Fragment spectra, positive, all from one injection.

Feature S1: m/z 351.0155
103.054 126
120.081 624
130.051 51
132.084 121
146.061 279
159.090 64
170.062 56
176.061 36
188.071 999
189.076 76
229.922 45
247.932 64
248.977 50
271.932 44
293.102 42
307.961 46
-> Fragments with one fitting formula: 120.081 C8H10N+, 103.054 C8H7+. Often a marker: 120.081 (phenylalanine immonium); isomers are possible. No formula scored well. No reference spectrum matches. RT = 120 s

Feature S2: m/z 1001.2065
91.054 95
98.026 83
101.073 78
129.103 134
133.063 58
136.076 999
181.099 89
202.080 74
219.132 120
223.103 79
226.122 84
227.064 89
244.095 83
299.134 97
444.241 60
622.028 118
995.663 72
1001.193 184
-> Fragments with one fitting formula: 136.076 C8H10NO+, 91.054 C7H7+. Often a marker: 136.076 (tyrosine immonium); isomers are possible. No formula scored well. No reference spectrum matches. RT = 122 s

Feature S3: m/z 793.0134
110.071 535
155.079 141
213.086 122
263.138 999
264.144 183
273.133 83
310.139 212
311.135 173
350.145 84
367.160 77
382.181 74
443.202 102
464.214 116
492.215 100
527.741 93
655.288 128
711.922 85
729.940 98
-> Fragments with one fitting formula: 110.071 C5H8N3+. Often a marker: 110.071 (histidine immonium); isomers are possible. No formula scored well. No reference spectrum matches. RT = 140 s

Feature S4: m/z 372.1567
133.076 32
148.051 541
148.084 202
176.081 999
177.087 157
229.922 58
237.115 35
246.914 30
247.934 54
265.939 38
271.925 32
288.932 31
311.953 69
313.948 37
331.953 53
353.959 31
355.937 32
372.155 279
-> Candidate ion formulas, none certain: C19H22N3O5+ 0.20. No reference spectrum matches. RT = 164 s

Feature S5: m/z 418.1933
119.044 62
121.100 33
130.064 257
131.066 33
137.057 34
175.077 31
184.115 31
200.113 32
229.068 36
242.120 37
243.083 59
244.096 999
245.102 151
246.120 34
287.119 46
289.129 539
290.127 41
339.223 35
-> Fragments with one fitting formula: 130.064 C9H8N+. Often a marker: 130.064 (indole methylene); isomers are possible. No formula scored well. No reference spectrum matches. RT = 271 s

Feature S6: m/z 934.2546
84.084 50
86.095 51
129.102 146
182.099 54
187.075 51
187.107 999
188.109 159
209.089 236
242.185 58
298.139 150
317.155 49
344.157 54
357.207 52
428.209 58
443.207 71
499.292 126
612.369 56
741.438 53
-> Fragments with one fitting formula: 129.102 C6H13N2O+, 86.095 C5H12N+. No formula scored well. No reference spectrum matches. RT = 330 s

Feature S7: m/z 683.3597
104.108 179
184.071 142
307.170 144 C21H23O2+
308.170 39
351.170 75 C24H24NaO+
352.200 51
353.089 45
353.172 999 C20H26NaO4+
354.179 138 C20H27NaO4+•
355.178 55
371.167 60 C16H28NaO8+
394.198 67
518.314 36
520.343 55
-> Best ion formula, uncertain: C40H52NaO8+. RT = 413 s

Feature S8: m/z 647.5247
123.041 42 C5H8NaO2+
246.987 27
333.187 23
333.243 25
335.159 33
335.255 999 C19H36NaO3+
336.257 196
337.199 106
337.264 61
338.207 29
349.236 36
351.138 22
351.183 50
352.190 34
362.019 22
369.191 45
539.267 32
622.033 30
-> Best ion formula, uncertain: C38H72NaO6+. RT = 492 s

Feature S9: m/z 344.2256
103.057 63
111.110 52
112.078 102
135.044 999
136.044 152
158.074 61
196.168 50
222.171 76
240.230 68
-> Candidate ion formulas, none certain: C21H30NO3+ 0.22. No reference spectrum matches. RT = 514 s

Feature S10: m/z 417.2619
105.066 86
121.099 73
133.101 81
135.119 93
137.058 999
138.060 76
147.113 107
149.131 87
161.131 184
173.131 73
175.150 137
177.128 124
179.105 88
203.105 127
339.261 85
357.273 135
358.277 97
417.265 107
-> Fragments with one fitting formula: 149.131 C11H17+, 133.101 C10H13+. No formula scored well. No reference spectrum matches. RT = 554 s

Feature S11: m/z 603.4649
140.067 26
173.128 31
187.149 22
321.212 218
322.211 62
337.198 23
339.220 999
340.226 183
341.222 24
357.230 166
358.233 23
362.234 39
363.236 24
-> Best ion formula, uncertain: C37H63O6+. This ion alone may not settle the call. Some main peaks are unassigned, so the spectrum may be mixed. RT = 716 s

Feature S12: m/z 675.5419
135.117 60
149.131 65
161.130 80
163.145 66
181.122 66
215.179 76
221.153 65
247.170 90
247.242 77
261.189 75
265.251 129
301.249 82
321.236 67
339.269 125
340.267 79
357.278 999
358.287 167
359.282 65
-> Fragments with one fitting formula: 149.131 C11H17+, 135.117 C10H15+. No formula scored well. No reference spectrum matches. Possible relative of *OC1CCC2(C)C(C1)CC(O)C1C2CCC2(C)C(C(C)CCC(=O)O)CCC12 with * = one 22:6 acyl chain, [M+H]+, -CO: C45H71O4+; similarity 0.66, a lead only. RT = 924 s

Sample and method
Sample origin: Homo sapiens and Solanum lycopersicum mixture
MS platform: maXis
Extract: 70/30 methanol/water, SPE Oasis HLB
Serum percent: 75
Material: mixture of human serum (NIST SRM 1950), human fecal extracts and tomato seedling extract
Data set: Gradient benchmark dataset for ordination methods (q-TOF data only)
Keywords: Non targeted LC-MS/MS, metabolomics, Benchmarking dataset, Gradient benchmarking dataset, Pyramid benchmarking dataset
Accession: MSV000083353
